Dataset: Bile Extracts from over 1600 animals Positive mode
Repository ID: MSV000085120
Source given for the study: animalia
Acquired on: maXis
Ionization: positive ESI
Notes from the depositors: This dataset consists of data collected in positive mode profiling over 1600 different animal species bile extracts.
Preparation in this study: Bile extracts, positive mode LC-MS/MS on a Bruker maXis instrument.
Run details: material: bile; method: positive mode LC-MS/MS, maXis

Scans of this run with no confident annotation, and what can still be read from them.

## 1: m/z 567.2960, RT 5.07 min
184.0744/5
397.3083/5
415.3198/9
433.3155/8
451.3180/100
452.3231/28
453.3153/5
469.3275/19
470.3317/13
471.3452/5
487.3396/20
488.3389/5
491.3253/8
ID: Peaks explained: 487.3396 C28H48NaO5+, 471.3452 C28H48NaO4+, 469.3275 C28H46NaO4+, 453.3153 C24H46NaO6+, 451.3180 C25H48NaO3S+. Tentative composition C28H48NaO8S+. Confidence 0.55.

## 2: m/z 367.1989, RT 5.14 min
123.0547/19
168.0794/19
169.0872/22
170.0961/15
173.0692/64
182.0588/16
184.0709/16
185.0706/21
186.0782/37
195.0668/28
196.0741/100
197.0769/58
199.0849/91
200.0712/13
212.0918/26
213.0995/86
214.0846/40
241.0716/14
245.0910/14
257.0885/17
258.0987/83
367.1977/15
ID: Tentative composition C22H27N2O3+. Confidence 0.69.

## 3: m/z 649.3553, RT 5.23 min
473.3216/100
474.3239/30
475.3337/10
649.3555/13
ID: Tentative composition C33H54NaO11+. A better scan would help confirm this. Confidence 0.75.

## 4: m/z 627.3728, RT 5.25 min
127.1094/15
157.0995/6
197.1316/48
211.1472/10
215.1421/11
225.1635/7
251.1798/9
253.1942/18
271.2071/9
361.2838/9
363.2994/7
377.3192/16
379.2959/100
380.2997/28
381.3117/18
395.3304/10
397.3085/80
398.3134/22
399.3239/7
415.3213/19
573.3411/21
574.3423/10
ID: Assigned ions: 573.3411 C33H49O8+, 415.3213 C27H43O3+, 397.3085 C27H41O2+, 197.1316 C15H17+. Ion C33H55O11+, likely [M+H]+ of C33H54O11; structure open. Class: Steroids and steroid derivatives. Confidence 0.72.

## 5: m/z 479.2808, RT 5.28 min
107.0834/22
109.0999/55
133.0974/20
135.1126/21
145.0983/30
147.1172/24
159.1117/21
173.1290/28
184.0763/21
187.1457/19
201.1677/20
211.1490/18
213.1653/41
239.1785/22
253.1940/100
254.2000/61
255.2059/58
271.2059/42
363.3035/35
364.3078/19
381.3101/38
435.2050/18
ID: Tentative composition C27H43O5S+. Another ion of the same compound would help confirm this.

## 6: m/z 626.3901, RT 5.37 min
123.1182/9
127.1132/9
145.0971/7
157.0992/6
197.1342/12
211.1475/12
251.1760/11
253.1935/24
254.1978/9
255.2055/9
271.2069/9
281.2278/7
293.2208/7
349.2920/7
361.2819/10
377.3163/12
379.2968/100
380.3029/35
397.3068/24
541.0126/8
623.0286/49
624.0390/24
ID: Peaks explained: 397.3068 C27H41O2+, 253.1935 C19H25+, 211.1475 C16H19+. Tentative composition C33H56NO10+. Much of the strong signal is not assigned to this ion.

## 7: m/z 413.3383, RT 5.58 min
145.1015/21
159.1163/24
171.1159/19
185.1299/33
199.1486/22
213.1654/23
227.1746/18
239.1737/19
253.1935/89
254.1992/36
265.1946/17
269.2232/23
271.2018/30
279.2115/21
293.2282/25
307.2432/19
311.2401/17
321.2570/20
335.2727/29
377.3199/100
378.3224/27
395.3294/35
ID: Fragment formulas: 377.3199 C28H41+, 253.1935 C19H25+. Tentative composition C28H45O2+. Class: Steroids and steroid derivatives. Confidence 0.84.
Candidates for C28H44O2 [M+H]+, with the chance of each: 1alpha-hydroxyvitamin D2, C=C1C(=CC=C2CCCC3(C)C2CCC3C(C)C=CC(C)C(C)C)CC(O)CC1O 34%; something else 66%

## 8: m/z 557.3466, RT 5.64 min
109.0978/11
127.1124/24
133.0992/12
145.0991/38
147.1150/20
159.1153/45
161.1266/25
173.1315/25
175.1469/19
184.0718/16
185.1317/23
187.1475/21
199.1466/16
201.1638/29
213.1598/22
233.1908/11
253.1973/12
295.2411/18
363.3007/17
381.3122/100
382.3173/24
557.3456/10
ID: Fragments: 381.3122 C27H41O+, 201.1638 C15H21+, 159.1153 C12H15+. Tentative composition C33H49O7+. Confidence 0.65.

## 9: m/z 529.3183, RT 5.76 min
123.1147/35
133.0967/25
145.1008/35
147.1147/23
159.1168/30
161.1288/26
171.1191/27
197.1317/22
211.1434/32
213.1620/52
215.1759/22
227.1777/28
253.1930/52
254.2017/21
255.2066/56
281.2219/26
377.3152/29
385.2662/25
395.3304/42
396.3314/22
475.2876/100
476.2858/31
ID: Mass differences fit 3 H2O to 475.2876. By mass alone: 159.1168 C12H15+.

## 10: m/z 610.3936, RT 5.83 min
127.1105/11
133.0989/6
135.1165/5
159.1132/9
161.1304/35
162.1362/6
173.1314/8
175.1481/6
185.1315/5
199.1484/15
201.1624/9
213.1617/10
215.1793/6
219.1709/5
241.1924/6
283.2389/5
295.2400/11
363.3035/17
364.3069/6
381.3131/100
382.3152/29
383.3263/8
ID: Ion C33H56NO9+, likely [M+NH4]+ of C33H52O9; structure open. Class: Steroids and steroid derivatives. Confidence 0.86.

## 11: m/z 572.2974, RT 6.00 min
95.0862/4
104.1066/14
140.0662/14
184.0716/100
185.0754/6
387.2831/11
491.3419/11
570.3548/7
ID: A weak lead: LPS 22:5, C28H46NO9P, [M+H]+. A better scan would help confirm this. Confidence 0.60.

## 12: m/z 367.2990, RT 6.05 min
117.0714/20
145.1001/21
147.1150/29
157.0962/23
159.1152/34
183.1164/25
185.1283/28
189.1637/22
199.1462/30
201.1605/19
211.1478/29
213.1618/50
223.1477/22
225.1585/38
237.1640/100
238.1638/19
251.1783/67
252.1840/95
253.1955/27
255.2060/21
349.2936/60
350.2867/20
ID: Tentative composition C26H39O+. Confidence 0.53.

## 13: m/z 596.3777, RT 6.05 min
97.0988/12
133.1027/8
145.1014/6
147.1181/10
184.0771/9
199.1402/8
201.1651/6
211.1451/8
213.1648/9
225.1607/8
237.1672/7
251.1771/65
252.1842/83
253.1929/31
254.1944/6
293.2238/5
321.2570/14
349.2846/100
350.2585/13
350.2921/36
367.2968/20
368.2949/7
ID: Tentative composition C32H54NO9+. Confidence 0.55.

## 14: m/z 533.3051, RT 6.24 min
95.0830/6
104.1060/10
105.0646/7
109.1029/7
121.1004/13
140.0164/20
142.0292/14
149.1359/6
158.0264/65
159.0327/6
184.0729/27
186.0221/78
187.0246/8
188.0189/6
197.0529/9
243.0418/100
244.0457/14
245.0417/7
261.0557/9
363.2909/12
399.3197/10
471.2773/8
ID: By mass alone: 105.0646 C3H9N2O2+, 104.1060 C5H14NO+.

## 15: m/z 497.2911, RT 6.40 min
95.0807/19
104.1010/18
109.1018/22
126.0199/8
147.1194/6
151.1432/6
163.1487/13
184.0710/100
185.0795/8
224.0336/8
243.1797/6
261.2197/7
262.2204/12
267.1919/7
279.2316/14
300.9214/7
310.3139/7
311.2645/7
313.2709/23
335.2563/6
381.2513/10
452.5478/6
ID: By mass alone: 163.1487 C12H19+, 109.1018 C8H13+.
